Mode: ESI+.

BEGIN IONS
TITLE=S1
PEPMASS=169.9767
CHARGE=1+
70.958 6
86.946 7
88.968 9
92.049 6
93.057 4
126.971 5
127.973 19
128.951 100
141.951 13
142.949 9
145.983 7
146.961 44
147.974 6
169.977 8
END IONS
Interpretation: Likely inorganic or metal-containing ion. Elutes at 12.2 min.

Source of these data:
Sample origin: Mandrillus sphinx
Instrument: Q Exactive
Study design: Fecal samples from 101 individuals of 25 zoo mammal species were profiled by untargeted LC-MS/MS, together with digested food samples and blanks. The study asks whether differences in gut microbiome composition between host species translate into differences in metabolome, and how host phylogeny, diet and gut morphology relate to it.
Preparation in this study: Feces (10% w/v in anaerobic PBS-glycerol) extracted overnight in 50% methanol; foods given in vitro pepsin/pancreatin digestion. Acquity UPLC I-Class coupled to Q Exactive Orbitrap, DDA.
Material: feces
Method: LC-MS/MS, Q Exactive, DDA
Extract: 50% methanol
Title: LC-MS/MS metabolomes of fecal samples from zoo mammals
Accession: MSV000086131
